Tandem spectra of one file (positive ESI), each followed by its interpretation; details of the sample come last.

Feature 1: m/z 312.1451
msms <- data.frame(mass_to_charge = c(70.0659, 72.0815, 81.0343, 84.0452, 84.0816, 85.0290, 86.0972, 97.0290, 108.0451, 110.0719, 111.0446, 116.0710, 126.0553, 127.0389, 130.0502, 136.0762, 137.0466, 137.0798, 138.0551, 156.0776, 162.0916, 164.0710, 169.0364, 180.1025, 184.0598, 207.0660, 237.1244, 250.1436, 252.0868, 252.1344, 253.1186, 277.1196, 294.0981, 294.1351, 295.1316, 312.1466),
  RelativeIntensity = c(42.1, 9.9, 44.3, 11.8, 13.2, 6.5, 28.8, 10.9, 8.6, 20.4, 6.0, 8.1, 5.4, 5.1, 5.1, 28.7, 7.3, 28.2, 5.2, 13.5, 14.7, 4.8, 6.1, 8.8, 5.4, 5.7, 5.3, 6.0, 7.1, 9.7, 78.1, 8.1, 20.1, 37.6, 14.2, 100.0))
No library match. No formula scored well. Mass differences fit H2O to 294.1351. Fragments with one fitting formula: 156.0776 C6H10N3O2+, 137.0466 C5H5N4O+, 136.0762 C8H10NO+, 130.0502 C5H8NO3+, 126.0553 C6H8NO2+, 116.0710 C5H10NO2+, 111.0446 C6H7O2+, 110.0719 C5H8N3+, 108.0451 C6H6NO+, 97.0290 C5H5O2+, 86.0972 C5H12N+, 85.0290 C4H5O2+, 84.0816 C5H10N+, 84.0452 C4H6NO+, 81.0343 C5H5O+, 72.0815 C4H10N+, 70.0659 C4H8N+. Possible markers: 136.0762 (tyrosine immonium), 110.0719 (histidine immonium), 86.0972 (leucine or isoleucine immonium). RT = 313 s

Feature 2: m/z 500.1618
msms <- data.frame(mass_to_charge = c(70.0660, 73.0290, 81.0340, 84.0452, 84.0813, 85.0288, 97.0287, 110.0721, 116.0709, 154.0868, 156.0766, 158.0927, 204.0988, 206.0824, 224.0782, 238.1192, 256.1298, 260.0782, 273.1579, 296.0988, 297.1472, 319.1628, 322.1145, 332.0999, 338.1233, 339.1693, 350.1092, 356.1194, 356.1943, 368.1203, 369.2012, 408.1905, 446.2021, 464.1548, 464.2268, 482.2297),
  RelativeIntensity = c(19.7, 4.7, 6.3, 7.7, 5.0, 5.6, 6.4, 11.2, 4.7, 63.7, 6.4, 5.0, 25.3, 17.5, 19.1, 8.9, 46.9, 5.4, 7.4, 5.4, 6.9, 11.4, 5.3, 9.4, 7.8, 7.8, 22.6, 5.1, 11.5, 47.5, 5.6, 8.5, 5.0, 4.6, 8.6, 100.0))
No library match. No formula scored well. Mass differences fit C5H8O4 to 368.1203. Fragments with one fitting formula: 158.0927 C6H12N3O2+, 154.0868 C8H12NO2+, 110.0721 C5H8N3+, 97.0287 C5H5O2+, 85.0288 C4H5O2+, 84.0813 C5H10N+, 84.0452 C4H6NO+, 81.0340 C5H5O+, 70.0660 C4H8N+. Possible markers: 70.0660 (proline immonium). RT = 313 s

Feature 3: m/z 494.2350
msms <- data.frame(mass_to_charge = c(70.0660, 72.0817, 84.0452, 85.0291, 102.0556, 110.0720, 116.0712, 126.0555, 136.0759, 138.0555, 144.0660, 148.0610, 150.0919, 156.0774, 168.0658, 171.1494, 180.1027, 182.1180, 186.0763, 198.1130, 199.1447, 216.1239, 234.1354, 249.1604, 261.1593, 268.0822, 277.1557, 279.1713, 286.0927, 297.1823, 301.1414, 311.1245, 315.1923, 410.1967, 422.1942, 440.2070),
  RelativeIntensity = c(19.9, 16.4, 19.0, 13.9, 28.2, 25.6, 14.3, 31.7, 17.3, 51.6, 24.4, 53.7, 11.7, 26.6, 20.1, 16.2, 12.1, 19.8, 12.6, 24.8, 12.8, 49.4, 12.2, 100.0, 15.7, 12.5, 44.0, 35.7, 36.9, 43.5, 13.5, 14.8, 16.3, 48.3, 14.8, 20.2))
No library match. No formula scored well. Fragments with one fitting formula: 156.0774 C6H10N3O2+, 150.0919 C9H12NO+, 148.0610 C5H10NO4+, 144.0660 C6H10NO3+, 138.0555 C7H8NO2+, 126.0555 C6H8NO2+, 116.0712 C5H10NO2+, 110.0720 C5H8N3+, 102.0556 C4H8NO2+, 85.0291 C4H5O2+, 84.0452 C4H6NO+, 72.0817 C4H10N+, 70.0660 C4H8N+. Possible markers: 110.0720 (histidine immonium), 84.0452 (glutamate or glutamine fragment), 70.0660 (proline immonium). RT = 313 s

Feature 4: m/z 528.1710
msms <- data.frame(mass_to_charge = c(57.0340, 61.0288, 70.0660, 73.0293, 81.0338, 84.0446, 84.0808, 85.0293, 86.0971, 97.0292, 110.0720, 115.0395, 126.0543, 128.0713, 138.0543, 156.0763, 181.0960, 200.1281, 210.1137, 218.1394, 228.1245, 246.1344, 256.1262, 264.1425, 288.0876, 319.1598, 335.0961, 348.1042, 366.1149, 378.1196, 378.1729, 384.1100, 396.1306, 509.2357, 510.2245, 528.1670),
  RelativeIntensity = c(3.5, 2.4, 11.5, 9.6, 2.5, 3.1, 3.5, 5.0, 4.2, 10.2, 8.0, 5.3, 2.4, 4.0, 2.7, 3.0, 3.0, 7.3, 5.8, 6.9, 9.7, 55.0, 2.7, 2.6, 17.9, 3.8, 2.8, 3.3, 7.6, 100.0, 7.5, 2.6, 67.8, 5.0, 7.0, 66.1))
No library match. No formula scored well. Mass differences fit C5H8O4 to 396.1306. Fragments with one fitting formula: 115.0395 C5H7O3+, 110.0720 C5H8N3+, 97.0292 C5H5O2+, 85.0293 C4H5O2+, 73.0293 C3H5O2+, 70.0660 C4H8N+. RT = 312 s

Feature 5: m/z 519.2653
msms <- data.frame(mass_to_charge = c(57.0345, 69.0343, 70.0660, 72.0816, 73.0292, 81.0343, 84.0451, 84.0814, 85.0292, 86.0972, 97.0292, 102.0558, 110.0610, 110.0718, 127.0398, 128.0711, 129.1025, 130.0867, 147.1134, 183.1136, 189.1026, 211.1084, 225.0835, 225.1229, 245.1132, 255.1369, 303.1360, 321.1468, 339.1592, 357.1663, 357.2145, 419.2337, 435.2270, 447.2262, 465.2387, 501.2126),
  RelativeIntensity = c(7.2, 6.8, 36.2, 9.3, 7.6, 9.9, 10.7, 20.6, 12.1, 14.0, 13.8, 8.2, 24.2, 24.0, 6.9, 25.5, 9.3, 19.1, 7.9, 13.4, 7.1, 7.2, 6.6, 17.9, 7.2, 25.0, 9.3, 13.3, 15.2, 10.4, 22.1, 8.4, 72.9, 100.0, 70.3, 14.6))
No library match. No formula scored well. Mass differences fit C6H10O5 to 357.2145. Fragments with one fitting formula: 147.1134 C6H15N2O2+, 130.0867 C6H12NO2+, 129.1025 C6H13N2O+, 128.0711 C6H10NO2+, 127.0398 C6H7O3+, 110.0718 C5H8N3+, 110.0610 C6H8NO+, 102.0558 C4H8NO2+, 97.0292 C5H5O2+, 86.0972 C5H12N+, 85.0292 C4H5O2+, 84.0814 C5H10N+, 84.0451 C4H6NO+, 81.0343 C5H5O+, 73.0292 C3H5O2+, 72.0816 C4H10N+, 70.0660 C4H8N+, 69.0343 C4H5O+. Possible markers: 110.0718 (histidine immonium), 84.0814 (lysine or pipecolate immonium), 70.0660 (proline immonium). RT = 313 s

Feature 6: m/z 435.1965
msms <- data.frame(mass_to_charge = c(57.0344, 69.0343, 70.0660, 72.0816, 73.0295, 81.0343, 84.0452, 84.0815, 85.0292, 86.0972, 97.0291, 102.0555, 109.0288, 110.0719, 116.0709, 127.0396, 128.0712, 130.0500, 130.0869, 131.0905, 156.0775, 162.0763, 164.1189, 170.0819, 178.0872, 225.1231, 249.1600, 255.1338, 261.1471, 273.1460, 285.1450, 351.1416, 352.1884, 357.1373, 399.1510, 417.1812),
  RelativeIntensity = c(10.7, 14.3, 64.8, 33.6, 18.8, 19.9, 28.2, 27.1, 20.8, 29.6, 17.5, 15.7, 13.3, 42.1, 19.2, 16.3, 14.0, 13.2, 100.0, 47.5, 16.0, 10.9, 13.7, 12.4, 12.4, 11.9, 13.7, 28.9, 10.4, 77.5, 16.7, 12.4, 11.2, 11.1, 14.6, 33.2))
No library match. No formula scored well. Mass differences fit C6H10O5 to 273.1460, C6H12O6 to 255.1338. Fragments with one fitting formula: 170.0819 C8H12NO3+, 164.1189 C9H14N3+, 156.0775 C6H10N3O2+, 130.0869 C6H12NO2+, 130.0500 C5H8NO3+, 128.0712 C6H10NO2+, 127.0396 C6H7O3+, 116.0709 C5H10NO2+, 110.0719 C5H8N3+, 109.0288 C6H5O2+, 102.0555 C4H8NO2+, 97.0291 C5H5O2+, 86.0972 C5H12N+, 85.0292 C4H5O2+, 84.0815 C5H10N+, 84.0452 C4H6NO+, 81.0343 C5H5O+, 72.0816 C4H10N+, 70.0660 C4H8N+, 69.0343 C4H5O+. Possible markers: 110.0719 (histidine immonium), 86.0972 (leucine or isoleucine immonium), 84.0815 (lysine or pipecolate immonium). RT = 314 s

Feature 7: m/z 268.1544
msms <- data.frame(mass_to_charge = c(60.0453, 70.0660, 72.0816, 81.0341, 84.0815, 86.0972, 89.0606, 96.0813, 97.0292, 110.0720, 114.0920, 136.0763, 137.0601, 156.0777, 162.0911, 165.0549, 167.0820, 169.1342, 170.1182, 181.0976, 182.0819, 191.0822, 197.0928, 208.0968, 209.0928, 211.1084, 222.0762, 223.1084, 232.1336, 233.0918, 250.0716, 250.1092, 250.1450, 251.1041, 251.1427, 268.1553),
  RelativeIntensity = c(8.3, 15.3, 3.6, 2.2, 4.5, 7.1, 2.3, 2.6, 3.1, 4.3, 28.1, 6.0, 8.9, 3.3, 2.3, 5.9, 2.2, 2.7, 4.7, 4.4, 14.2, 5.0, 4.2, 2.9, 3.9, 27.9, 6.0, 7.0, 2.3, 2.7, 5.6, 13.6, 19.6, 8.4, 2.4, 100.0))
Ion formula probably C14H22NO4+. Confidence 0.79. RT = 313 s.
Peak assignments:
268.1553 = C14H22NO4+ (precursor)
250.1450 = C14H20NO3+
232.1336 = C14H18NO2+
208.0968 = C11H14NO3+
182.0819 = C9H12NO3+
170.1182 = C9H16NO2+
165.0549 = C9H9O3+
162.0911 = C10H12NO+
137.0601 = C8H9O2+
136.0763 = C8H10NO+
114.0920 = C6H12NO+
97.0292 = C5H5O2+
96.0813 = C6H10N+
86.0972 = C5H12N+
84.0815 = C5H10N+
81.0341 = C5H5O+
72.0816 = C4H10N+
70.0660 = C4H8N+
60.0453 = C2H6NO+

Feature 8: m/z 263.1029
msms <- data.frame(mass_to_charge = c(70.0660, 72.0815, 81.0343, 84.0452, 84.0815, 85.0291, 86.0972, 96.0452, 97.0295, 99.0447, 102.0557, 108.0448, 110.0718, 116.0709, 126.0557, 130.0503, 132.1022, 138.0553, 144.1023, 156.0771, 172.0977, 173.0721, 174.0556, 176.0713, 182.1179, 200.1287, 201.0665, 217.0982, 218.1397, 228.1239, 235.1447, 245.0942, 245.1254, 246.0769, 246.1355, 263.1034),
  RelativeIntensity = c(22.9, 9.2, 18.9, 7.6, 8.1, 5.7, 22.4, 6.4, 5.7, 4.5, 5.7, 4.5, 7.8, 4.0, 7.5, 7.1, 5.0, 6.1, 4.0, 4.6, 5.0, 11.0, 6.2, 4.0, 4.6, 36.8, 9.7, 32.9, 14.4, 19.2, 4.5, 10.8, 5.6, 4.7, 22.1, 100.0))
Ion formula probably C13H15N2O4+. This scan alone may not settle the call. Confidence 0.86. RT = 313 s.
Peak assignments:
263.1034 = C13H15N2O4+ (precursor)
246.0769 = C13H12NO4+
217.0982 = C12H13N2O2+
201.0665 = C11H9N2O2+
176.0713 = C10H10NO2+
174.0556 = C10H8NO2+
173.0721 = C10H9N2O+
138.0553 = C7H8NO2+
130.0503 = C5H8NO3+
126.0557 = C6H8NO2+
116.0709 = C5H10NO2+
108.0448 = C6H6NO+
102.0557 = C4H8NO2+
99.0447 = C5H7O2+
97.0295 = C5H5O2+
96.0452 = C5H6NO+
85.0291 = C4H5O2+
84.0815 = C5H10N+
84.0452 = C4H6NO+
81.0343 = C5H5O+
72.0815 = C4H10N+
70.0660 = C4H8N+

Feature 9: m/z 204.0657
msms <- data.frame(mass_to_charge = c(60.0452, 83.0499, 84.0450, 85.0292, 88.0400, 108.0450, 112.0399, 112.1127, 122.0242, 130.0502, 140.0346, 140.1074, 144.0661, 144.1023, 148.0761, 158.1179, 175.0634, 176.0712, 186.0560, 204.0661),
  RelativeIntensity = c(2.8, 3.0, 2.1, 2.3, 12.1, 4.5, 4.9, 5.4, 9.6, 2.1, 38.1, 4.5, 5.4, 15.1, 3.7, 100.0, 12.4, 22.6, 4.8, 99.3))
Ion formula probably C11H10NO3+. The call may need more than this one scan. RT = 314 s

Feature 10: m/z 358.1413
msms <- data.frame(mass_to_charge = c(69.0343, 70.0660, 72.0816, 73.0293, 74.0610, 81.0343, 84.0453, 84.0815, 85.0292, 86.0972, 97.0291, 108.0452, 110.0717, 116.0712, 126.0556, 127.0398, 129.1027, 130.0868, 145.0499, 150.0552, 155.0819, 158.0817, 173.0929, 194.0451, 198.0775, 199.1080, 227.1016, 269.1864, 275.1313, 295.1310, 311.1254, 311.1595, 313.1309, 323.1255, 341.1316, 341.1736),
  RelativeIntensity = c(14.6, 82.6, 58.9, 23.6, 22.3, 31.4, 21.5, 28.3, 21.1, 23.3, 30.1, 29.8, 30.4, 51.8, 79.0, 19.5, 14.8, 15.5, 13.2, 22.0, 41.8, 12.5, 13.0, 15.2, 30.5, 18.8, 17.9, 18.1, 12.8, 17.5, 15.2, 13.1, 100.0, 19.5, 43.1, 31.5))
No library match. No formula scored well. Fragments with one fitting formula: 173.0929 C7H13N2O3+, 158.0817 C7H12NO3+, 155.0819 C7H11N2O2+, 130.0868 C6H12NO2+, 129.1027 C6H13N2O+, 127.0398 C6H7O3+, 126.0556 C6H8NO2+, 116.0712 C5H10NO2+, 110.0717 C5H8N3+, 108.0452 C6H6NO+, 97.0291 C5H5O2+, 86.0972 C5H12N+, 85.0292 C4H5O2+, 84.0815 C5H10N+, 84.0453 C4H6NO+, 81.0343 C5H5O+, 74.0610 C3H8NO+, 73.0293 C3H5O2+, 72.0816 C4H10N+, 70.0660 C4H8N+, 69.0343 C4H5O+. Possible markers: 110.0717 (histidine immonium), 86.0972 (leucine or isoleucine immonium), 84.0815 (lysine or pipecolate immonium). RT = 313 s

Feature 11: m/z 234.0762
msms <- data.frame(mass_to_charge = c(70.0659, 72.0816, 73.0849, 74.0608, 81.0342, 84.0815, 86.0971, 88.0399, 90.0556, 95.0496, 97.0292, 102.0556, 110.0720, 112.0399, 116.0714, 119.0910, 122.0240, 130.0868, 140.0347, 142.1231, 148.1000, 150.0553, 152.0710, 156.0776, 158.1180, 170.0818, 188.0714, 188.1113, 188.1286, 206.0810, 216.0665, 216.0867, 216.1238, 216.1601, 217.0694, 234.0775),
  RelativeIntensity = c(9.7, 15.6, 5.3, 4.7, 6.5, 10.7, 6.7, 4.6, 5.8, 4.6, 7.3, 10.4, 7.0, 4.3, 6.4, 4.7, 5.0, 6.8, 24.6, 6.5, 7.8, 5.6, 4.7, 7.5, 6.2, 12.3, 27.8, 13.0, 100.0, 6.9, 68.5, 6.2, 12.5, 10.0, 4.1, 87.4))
The ion is C12H12NO4+. RT = 313 s

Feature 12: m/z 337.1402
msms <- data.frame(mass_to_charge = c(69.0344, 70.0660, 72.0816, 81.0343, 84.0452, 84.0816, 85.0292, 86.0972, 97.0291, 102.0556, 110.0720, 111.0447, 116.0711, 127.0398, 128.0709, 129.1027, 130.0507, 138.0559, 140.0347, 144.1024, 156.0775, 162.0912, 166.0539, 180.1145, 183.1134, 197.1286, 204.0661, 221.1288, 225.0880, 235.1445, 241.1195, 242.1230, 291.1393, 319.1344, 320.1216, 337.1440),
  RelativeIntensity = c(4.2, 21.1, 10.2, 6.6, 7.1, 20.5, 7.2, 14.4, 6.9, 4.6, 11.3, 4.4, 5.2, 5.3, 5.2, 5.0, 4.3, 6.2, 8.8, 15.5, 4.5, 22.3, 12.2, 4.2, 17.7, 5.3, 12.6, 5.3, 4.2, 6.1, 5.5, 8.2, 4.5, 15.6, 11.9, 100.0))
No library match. No formula scored well. Fragments with one fitting formula: 156.0775 C6H10N3O2+, 144.1024 C7H14NO2+, 140.0347 C6H6NO3+, 138.0559 C7H8NO2+, 130.0507 C5H8NO3+, 129.1027 C6H13N2O+, 128.0709 C6H10NO2+, 127.0398 C6H7O3+, 116.0711 C5H10NO2+, 111.0447 C6H7O2+, 110.0720 C5H8N3+, 102.0556 C4H8NO2+, 97.0291 C5H5O2+, 86.0972 C5H12N+, 85.0292 C4H5O2+, 84.0816 C5H10N+, 84.0452 C4H6NO+, 81.0343 C5H5O+, 72.0816 C4H10N+, 70.0660 C4H8N+, 69.0344 C4H5O+. Possible markers: 110.0720 (histidine immonium), 86.0972 (leucine or isoleucine immonium), 84.0816 (lysine or pipecolate immonium). RT = 314 s

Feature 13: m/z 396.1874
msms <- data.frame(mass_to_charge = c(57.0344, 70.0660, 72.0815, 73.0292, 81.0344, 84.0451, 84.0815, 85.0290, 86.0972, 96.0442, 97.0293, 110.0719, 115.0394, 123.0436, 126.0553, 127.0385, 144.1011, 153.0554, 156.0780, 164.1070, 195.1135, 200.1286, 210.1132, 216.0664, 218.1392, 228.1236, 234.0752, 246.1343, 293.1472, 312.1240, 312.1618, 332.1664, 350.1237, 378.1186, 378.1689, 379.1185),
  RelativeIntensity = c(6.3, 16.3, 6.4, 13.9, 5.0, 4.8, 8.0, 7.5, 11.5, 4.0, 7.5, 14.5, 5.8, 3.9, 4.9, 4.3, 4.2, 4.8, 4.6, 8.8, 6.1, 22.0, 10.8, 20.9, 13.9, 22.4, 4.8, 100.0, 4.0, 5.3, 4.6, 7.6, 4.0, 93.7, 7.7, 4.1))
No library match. No formula scored well. Fragments with one fitting formula: 115.0394 C5H7O3+, 110.0719 C5H8N3+, 97.0293 C5H5O2+, 86.0972 C5H12N+, 85.0290 C4H5O2+, 84.0815 C5H10N+, 73.0292 C3H5O2+, 72.0815 C4H10N+, 70.0660 C4H8N+, 57.0344 C3H5O+. Possible markers: 70.0660 (proline immonium). RT = 313 s

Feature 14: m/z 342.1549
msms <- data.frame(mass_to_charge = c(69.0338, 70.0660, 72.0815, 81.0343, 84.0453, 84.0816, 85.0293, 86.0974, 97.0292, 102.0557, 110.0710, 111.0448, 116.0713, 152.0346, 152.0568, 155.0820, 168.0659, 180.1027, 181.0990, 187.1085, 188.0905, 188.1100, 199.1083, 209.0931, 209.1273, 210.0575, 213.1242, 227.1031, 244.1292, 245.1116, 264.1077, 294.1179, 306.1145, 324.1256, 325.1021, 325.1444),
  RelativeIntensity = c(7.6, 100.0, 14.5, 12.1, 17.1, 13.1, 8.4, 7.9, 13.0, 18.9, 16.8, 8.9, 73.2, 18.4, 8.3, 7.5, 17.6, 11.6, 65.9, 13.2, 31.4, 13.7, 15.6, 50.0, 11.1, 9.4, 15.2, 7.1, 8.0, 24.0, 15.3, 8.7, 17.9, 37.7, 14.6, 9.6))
Ion formula probably C16H24NO7+. RT = 312 s

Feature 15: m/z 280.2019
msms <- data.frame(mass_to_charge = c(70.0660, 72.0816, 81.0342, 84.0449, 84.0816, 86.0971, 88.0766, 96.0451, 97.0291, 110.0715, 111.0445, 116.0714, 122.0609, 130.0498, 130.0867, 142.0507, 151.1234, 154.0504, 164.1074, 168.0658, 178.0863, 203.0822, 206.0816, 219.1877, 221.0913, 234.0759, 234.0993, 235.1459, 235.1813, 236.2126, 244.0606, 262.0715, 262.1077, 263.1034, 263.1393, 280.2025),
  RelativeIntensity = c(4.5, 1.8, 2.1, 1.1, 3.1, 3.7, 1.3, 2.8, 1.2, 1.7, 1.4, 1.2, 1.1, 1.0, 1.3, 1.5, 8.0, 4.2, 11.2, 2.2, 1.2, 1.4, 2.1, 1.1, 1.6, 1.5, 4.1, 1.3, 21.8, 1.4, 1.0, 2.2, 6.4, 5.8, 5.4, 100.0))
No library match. Ranked ion formulas (unconfirmed): C15H26N3O2+ (55% of fragment height). Mass differences fit CH3NO to 235.1813. Fragments with one fitting formula: 164.1074 C10H14NO+, 151.1234 C9H15N2+, 130.0867 C6H12NO2+, 122.0609 C7H8NO+, 116.0714 C5H10NO2+, 111.0445 C6H7O2+, 110.0715 C5H8N3+, 97.0291 C5H5O2+, 96.0451 C5H6NO+, 88.0766 C4H10NO+, 86.0971 C5H12N+, 84.0816 C5H10N+, 81.0342 C5H5O+, 72.0816 C4H10N+, 70.0660 C4H8N+. Possible markers: 86.0971 (leucine or isoleucine immonium), 70.0660 (proline immonium). RT = 313 s

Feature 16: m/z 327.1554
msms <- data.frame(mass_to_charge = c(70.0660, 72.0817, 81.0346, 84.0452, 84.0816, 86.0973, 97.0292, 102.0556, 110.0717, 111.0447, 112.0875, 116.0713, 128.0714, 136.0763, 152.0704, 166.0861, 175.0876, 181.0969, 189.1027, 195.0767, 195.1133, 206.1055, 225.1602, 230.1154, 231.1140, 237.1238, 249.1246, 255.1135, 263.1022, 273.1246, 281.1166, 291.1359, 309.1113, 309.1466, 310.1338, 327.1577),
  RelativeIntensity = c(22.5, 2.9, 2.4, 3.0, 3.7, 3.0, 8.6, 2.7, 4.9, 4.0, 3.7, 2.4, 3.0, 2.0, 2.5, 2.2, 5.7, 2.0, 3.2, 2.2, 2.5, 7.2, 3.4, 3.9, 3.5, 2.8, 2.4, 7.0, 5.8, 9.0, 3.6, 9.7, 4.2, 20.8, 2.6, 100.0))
Ion formula probably C15H23N2O6+. The call may need more than this one scan. Confidence 0.64. RT = 312 s.
Peak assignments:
327.1577 = C15H23N2O6+ (precursor)
309.1466 = C15H21N2O5+
291.1359 = C15H19N2O4+
273.1246 = C15H17N2O3+
255.1135 = C15H15N2O2+
249.1246 = C13H17N2O3+
237.1238 = C12H17N2O3+
231.1140 = C13H15N2O2+
225.1602 = C12H21N2O2+
206.1055 = C11H14N2O2+•
195.1133 = C10H15N2O2+
195.0767 = C9H11N2O3+
189.1027 = C11H13N2O+
175.0876 = C10H11N2O+
166.0861 = C9H12NO2+
152.0704 = C8H10NO2+
136.0763 = C8H10NO+
128.0714 = C6H10NO2+
116.0713 = C5H10NO2+
111.0447 = C6H7O2+
102.0556 = C4H8NO2+
97.0292 = C5H5O2+
86.0973 = C5H12N+
84.0816 = C5H10N+
84.0452 = C4H6NO+
81.0346 = C5H5O+
72.0817 = C4H10N+
70.0660 = C4H8N+

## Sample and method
Source given for the study: cereal vinegar sediment (food)
Instrument: Q Exactive HF-X
Preparation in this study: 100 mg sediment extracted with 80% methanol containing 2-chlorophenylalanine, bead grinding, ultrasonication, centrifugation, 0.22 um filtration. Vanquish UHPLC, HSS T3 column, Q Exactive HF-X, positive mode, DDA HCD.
This injection: extract: 80% methanol; method: positive mode, HSS T3, Q Exactive HF-X; material: cereal vinegar sediment
Data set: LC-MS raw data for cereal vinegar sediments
Tags: cereal vinegar sediment, LC-MS
